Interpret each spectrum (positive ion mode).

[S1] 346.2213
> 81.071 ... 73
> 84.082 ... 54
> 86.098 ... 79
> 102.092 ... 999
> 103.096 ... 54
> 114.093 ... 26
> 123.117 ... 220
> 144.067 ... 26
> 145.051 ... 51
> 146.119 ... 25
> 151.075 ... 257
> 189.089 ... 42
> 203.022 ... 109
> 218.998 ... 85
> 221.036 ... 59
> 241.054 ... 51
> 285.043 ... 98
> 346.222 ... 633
Best ion formula, uncertain: C17H32NO6+. (p = 0.50). Retention time: 1.0 min.
Assigned peaks: 346.222 C17H32NO6+ precursor; 151.075 C9H11O2+ loss of C8H21NO4; 123.117 C9H15+; 102.092 C5H12NO+; 84.082 C5H10N+

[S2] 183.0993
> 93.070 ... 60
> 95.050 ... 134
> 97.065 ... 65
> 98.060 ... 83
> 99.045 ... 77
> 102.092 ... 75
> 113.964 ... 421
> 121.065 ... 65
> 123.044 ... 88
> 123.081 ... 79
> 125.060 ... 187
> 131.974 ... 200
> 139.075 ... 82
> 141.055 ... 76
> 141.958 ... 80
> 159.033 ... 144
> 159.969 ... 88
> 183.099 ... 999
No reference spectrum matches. No formula scored well. Fragments with one fitting formula: 125.060 C7H9O2+, 123.044 C7H7O2+, 102.092 C5H12NO+. Retention time: 0.9 min.

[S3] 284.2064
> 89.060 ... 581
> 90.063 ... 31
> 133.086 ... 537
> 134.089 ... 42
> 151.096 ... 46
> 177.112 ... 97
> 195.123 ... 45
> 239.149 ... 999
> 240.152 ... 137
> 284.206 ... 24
[M+NH4]+ of C12H26O6; best candidate, uncertain: 3,6,9,12,15-Pentaoxaheptadecan-1-ol, CCOCCOCCOCCOCCOCCO. Class: Organooxygen compounds. (p = 0.55). Retention time: 1.0 min.
Chance of each structure for C12H26O6 [M+NH4]+: 3,6,9,12,15-Pentaoxaheptadecan-1-ol, CCOCCOCCOCCOCCOCCO, p=55%; other, p=45%
Assigned peaks: 284.206 C12H30NO6+ precursor; 239.149 C10H23O6+ loss of C2H7N; 195.123 C8H19O5+ loss of C4H11NO; 151.096 C6H15O4+ loss of C6H15NO2; 89.060 C4H9O2+ loss of C8H21NO4

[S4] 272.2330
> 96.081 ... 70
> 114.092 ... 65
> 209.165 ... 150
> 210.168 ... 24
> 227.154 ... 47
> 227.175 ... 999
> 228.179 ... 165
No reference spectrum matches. Tentative formulas, best first: C14H30N3O2+, score 0.61. The first would be C14H29N3O2 as [M+H]+. If C14H30N3O2+: peaks explained: 227.175 C12H23N2O2+, 209.165 C12H21N2O+, 114.092 C6H12NO+, 96.081 C6H10N+. Mass differences fit C2H7N to 227.175. Retention time: 1.0 min.

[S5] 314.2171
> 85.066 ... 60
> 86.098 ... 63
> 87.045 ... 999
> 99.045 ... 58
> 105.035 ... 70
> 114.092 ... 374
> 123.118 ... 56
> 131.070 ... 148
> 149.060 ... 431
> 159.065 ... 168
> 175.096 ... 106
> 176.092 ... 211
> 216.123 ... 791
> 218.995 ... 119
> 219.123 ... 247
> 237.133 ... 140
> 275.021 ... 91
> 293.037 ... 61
Best ion formula, uncertain: C13H32NO7+. This spectrum alone may not be enough to confirm it. (p = 0.68). Retention time: 1.1 min.
Assigned peaks: 237.133 C10H21O6+ loss of C3H11NO; 219.123 C10H19O5+ loss of C3H13NO2; 216.123 C10H18NO4+ loss of C3H14O3; 159.065 C7H11O4+ loss of C6H21NO3; 149.060 C9H9O2+ loss of C4H23NO5; 131.070 C6H11O3+ loss of C7H21NO4; 87.045 C4H7O2+

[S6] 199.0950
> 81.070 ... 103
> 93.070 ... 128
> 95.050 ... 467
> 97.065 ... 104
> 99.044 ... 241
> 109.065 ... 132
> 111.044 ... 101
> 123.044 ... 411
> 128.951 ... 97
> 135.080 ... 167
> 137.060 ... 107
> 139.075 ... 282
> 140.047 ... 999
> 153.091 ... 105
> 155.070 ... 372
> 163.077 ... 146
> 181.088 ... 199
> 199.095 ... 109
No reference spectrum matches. No formula scored well. Mass differences fit CH2O2 to 153.091, C2H4O2 to 139.075, CH2O2 + H2O to 135.080. Fragments with one fitting formula: 123.044 C7H7O2+, 111.044 C6H7O2+, 109.065 C7H9O+, 99.044 C5H7O2+, 97.065 C6H9O+, 95.050 C6H7O+, 93.070 C7H9+. Retention time: 0.9 min.

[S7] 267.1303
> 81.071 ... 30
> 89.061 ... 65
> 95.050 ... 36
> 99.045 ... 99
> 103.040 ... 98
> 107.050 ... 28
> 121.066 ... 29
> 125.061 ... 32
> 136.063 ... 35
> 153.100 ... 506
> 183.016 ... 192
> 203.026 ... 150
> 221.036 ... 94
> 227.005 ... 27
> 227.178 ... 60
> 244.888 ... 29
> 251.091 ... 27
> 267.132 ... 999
Best ion formula, uncertain: C11H20N2NaO4+. Another ion of the same compound would help confirm this. Retention time: 0.9 min.

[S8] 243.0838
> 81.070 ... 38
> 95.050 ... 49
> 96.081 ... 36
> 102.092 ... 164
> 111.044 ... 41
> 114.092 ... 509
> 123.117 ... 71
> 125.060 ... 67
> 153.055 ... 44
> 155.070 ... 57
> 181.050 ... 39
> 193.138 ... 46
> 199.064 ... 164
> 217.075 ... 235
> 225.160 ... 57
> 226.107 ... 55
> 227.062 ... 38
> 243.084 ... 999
Ion formula C9H16NaO6+; adduct and structure open. Another ion of the same compound would help confirm this. Some main peaks are unassigned, so the spectrum may be mixed. Retention time: 1.0 min.

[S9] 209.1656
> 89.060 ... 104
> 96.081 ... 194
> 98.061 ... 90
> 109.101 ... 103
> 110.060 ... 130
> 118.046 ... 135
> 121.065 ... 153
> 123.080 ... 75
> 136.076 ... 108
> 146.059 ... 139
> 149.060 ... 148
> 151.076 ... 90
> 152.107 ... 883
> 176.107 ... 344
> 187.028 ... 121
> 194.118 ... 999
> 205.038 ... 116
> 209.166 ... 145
Best ion formula, uncertain: C12H21N2O+. This scan alone may not settle the call. Some main peaks are unassigned, so the spectrum may be mixed. Retention time: 1.0 min.

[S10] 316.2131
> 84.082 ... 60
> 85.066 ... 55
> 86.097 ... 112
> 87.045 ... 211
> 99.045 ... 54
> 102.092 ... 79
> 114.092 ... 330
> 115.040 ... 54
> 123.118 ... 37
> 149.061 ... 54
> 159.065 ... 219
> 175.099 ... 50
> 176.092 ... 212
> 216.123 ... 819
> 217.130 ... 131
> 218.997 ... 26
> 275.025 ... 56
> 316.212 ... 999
[M+H]+ of C16H29NO5; best candidate, uncertain: COC(=O)CCC(=O)OCCN1C(C)(C)CC(O)CC1(C)C. (p = 0.60). Retention time: 1.1 min.
Chance of each structure for C16H29NO5 [M+H]+: COC(=O)CCC(=O)OCCN1C(C)(C)CC(O)CC1(C)C, p=60%; C=C(CC(=O)OC)OOCCN1C(C)(C)CC(O)CC1(C)C, p=6%; COC(=O)CCC(=O)OCCN1C(C)(C)CCC(O)C1(C)C, p=3%; other, p=31%
Assigned peaks: 316.212 C16H30NO5+ precursor; 216.123 C10H18NO4+ loss of C6H12O; 176.092 C7H14NO4+ loss of C9H16O; 159.065 C7H11O4+ loss of C9H19NO; 123.118 C9H15+ loss of C7H15NO5; 114.092 C6H12NO+; 102.092 C5H12NO+; 87.045 C4H7O2+; 86.097 C5H12N+

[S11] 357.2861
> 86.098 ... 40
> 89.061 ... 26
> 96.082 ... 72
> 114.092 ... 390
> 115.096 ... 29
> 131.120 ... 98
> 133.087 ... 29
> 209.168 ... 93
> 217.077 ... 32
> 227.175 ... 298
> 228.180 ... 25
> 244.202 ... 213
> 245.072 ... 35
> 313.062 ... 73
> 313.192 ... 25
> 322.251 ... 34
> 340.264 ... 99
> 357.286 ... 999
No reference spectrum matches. Tentative formulas, best first: C18H37N4O3+, score 0.11. Fragments with one fitting formula: 114.092 C6H12NO+. Retention time: 1.1 min.

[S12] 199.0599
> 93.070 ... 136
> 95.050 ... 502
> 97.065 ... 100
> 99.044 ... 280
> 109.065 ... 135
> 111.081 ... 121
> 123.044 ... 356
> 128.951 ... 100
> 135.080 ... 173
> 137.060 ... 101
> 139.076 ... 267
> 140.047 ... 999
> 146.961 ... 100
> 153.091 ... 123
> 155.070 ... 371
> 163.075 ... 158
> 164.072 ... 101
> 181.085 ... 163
[M+H]+ of C9H10O5; a weak lead is Syringic acid, COc1cc(C(=O)O)cc(OC)c1O or something close to it. Class: Benzene and substituted derivatives. (p = 0.52). Retention time: 0.9 min.
Chance of each structure for C9H10O5 [M+H]+: Syringic acid, COc1cc(C(=O)O)cc(OC)c1O, p=33%; 3-Hydroxy-4,5-dimethoxybenzoic acid, COc1cc(C(=O)O)cc(O)c1OC, p=16%; other, p=51%
Assigned peaks: 155.070 C8H11O3+ loss of CO2; 140.047 C7H8O3+•; 137.060 C8H9O2+ loss of CH2O3; 123.044 C7H7O2+ loss of C2H4O3; 111.081 C7H11O+ loss of C2O4; 109.065 C7H9O+ loss of C2H2O4; 99.044 C5H7O2+ loss of C4H4O3; 97.065 C6H9O+ loss of C3H2O4; 95.050 C6H7O+ loss of C3H4O4; 93.070 C7H9+ loss of C2H2O5

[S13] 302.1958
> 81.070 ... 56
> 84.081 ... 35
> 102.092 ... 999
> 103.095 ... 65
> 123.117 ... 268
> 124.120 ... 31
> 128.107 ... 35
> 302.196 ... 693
[M+H]+ of C15H27NO5; best candidate, uncertain: CC1(C)CC(OC(=O)CCC(=O)O)CC(C)(C)N1CCO. (p = 0.66). Retention time: 0.9 min.
Chance of each structure for C15H27NO5 [M+H]+: CC1(C)CC(OC(=O)CCC(=O)O)CC(C)(C)N1CCO, p=66%; CC1(C)CC(O)CC(C)(C)N1CCOC(=O)CCC(=O)O, p=5%; CCON1C(C)(C)CC(OC(=O)CCC(=O)O)CC1(C)C, p=4%; CC(O)N1C(C)(C)CC(OC(=O)CCC(=O)O)CC1(C)C, p=3%; other, p=22%
Assigned peaks: 302.196 C15H28NO5+ precursor; 123.117 C9H15+ loss of C6H13NO5; 102.092 C5H12NO+; 81.070 C6H9+

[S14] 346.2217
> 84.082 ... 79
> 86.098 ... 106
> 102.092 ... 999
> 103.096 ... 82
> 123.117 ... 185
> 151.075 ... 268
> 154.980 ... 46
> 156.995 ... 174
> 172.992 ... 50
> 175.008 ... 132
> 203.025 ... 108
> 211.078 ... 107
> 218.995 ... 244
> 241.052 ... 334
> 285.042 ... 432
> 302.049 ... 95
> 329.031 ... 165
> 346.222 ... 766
Best ion formula, uncertain: C17H32NO6+. Retention time: 0.9 min.

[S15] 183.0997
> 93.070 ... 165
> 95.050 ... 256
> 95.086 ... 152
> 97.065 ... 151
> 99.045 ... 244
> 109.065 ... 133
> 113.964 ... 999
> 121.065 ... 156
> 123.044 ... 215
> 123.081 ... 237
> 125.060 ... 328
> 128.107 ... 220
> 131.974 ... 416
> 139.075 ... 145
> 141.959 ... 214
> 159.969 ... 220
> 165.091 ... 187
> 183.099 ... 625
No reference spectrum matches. No formula scored well. Fragments with one fitting formula: 125.060 C7H9O2+, 123.044 C7H7O2+, 109.065 C7H9O+. Retention time: 1.1 min.

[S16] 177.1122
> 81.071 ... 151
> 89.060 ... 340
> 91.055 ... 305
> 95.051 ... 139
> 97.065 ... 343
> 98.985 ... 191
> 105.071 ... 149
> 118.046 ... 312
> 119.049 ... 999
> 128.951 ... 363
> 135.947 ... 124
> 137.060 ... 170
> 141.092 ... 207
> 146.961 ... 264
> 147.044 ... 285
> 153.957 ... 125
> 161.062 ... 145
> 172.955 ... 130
Ion C8H17O4+, likely [M+H]+ of C8H16O4; structure open. Some main peaks are unassigned, so the spectrum may be mixed. Retention time: 1.0 min.

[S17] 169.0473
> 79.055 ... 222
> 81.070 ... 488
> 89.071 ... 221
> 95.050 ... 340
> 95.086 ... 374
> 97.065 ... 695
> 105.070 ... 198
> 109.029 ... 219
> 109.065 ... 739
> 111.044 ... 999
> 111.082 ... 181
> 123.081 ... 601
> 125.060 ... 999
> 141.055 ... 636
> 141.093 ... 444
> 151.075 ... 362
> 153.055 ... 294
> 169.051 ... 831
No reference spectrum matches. No formula scored well. Fragments with one fitting formula: 97.065 C6H9O+, 89.071 C3H9N2O+. Retention time: 1.0 min.

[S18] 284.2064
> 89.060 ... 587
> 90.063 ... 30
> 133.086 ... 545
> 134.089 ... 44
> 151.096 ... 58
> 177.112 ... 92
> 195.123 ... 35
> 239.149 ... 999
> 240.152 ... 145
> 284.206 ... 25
[M+NH4]+ of C12H26O6; best candidate, uncertain: 3,6,9,12,15-Pentaoxaheptadecan-1-ol, CCOCCOCCOCCOCCOCCO. Class: Organooxygen compounds. (p = 0.55). Retention time: 0.9 min.
Chance of each structure for C12H26O6 [M+NH4]+: 3,6,9,12,15-Pentaoxaheptadecan-1-ol, CCOCCOCCOCCOCCOCCO, p=55%; other, p=45%
Assigned peaks: 284.206 C12H30NO6+ precursor; 239.149 C10H23O6+ loss of C2H7N; 151.096 C6H15O4+ loss of C6H15NO2; 89.060 C4H9O2+ loss of C8H21NO4

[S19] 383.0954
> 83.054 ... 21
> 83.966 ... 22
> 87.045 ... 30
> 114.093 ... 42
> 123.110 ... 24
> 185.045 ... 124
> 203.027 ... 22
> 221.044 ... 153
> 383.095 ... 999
Ion C15H20NaO10+, likely [M+Na]+ of C15H20O10; structure open. This scan alone may not settle the call. (p = 0.90). Retention time: 1.0 min.
Chance of each structure for C15H20O10 [M+Na]+: Benzoic acid + 1O, 2MeO, O-Hex, COc1cc(C(=O)OC2OC(CO)C(O)C(O)C2O)cc(OC)c1O, p=8%; Glucosyringic acid, COc1cc(C(=O)O)cc(OC)c1OC1OC(CO)C(O)C(O)C1O, p=6%; other, p=86%
Assigned peaks: 383.095 C15H20NaO10+ precursor; 221.044 C11H9O5+ loss of C4H11NaO5; 185.045 C8H9O5+ loss of C7H11NaO5

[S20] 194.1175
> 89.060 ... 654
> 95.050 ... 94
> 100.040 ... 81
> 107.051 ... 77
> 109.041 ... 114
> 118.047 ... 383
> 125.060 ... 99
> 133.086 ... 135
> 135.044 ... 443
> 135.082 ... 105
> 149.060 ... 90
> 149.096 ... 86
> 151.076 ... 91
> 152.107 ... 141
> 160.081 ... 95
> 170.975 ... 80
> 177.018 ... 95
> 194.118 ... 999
Ion C11H16NO2+, likely [M+H]+ of C11H15NO2; structure open. (p = 0.81). Retention time: 1.0 min.
Assigned peaks: 194.118 C11H16NO2+ precursor; 152.107 C9H14NO+ loss of C2H2O; 151.076 C9H11O2+ loss of C2H5N; 149.096 C10H13O+ loss of CH3NO; 149.060 C9H9O2+ loss of C2H7N; 135.044 C8H7O2+ loss of C3H9N; 125.060 C7H9O2+ loss of C4H7N; 100.040 C4H6NO2+ loss of C7H10; 95.050 C6H7O+ loss of C5H9NO

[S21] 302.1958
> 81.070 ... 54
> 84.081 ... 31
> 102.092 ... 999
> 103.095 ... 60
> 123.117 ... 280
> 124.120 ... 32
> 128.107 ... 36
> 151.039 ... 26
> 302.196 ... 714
[M+H]+ of C15H27NO5; best candidate, uncertain: CC1(C)CC(OC(=O)CCC(=O)O)CC(C)(C)N1CCO. (p = 0.66). Retention time: 1.0 min.
Chance of each structure for C15H27NO5 [M+H]+: CC1(C)CC(OC(=O)CCC(=O)O)CC(C)(C)N1CCO, p=66%; CC1(C)CC(O)CC(C)(C)N1CCOC(=O)CCC(=O)O, p=5%; CCON1C(C)(C)CC(OC(=O)CCC(=O)O)CC1(C)C, p=4%; CC(O)N1C(C)(C)CC(OC(=O)CCC(=O)O)CC1(C)C, p=3%; other, p=22%
Assigned peaks: 302.196 C15H28NO5+ precursor; 123.117 C9H15+ loss of C6H13NO5; 102.092 C5H12NO+; 81.070 C6H9+

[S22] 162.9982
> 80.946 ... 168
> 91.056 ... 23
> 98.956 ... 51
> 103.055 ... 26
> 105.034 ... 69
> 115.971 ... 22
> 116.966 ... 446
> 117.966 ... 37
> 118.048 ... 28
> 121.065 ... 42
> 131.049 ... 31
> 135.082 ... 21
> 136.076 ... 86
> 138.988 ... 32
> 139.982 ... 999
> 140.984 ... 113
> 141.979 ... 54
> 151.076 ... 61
Reads as inorganic or metal-containing ion. (p = 0.80). Retention time: 1.0 min.

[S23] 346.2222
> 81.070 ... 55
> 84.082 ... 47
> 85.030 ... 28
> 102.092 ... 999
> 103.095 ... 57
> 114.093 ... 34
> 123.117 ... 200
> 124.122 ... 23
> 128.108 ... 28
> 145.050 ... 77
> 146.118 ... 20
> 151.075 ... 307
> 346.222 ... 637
Ion C17H32NO6+, likely [M+H]+ of C17H31NO6; structure open. This scan alone may not settle the call. (p = 0.92). Retention time: 1.1 min.
Chance of each structure for C17H31NO6 [M+H]+: CC1(C)CC(OC(=O)CCC(=O)OCCO)CC(C)(C)N1CCO (in silico), p=14%; CC1(C)CC(OCCOC(=O)CCC(=O)O)CC(C)(C)N1CCO (in silico), p=5%; other, p=81%
Assigned peaks: 346.222 C17H32NO6+ precursor; 151.075 C9H11O2+ loss of C8H21NO4; 145.050 C6H9O4+; 123.117 C9H15+; 102.092 C5H12NO+; 81.070 C6H9+

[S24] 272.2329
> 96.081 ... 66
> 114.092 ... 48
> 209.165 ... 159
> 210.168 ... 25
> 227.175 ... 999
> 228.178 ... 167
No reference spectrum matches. Tentative formulas, best first: C14H30N3O2+, score 0.73. The first would be C14H29N3O2 as [M+H]+. If C14H30N3O2+: fragments: 227.175 C12H23N2O2+, 209.165 C12H21N2O+, 114.092 C6H12NO+, 96.081 C6H10N+. Mass differences fit C2H7N to 227.175. Retention time: 0.9 min.

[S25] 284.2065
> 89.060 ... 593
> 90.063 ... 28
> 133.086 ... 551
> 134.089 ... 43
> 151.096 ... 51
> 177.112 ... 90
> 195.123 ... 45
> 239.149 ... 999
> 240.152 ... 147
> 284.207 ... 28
[M+NH4]+ of C12H26O6; best candidate, uncertain: 3,6,9,12,15-Pentaoxaheptadecan-1-ol, CCOCCOCCOCCOCCOCCO. Class: Organooxygen compounds. (p = 0.55). Retention time: 0.8 min.
Chance of each structure for C12H26O6 [M+NH4]+: 3,6,9,12,15-Pentaoxaheptadecan-1-ol, CCOCCOCCOCCOCCOCCO, p=55%; other, p=45%
Assigned peaks: 284.207 C12H30NO6+ precursor; 239.149 C10H23O6+ loss of C2H7N; 195.123 C8H19O5+ loss of C4H11NO; 151.096 C6H15O4+ loss of C6H15NO2; 89.060 C4H9O2+ loss of C8H21NO4

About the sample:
Source given for the study: environmental samples
Acquired on: Q Exactive
Study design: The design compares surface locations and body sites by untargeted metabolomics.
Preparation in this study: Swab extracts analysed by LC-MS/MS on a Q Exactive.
Material: car surface swab
Project: MS Human habitat Group 3
Keywords: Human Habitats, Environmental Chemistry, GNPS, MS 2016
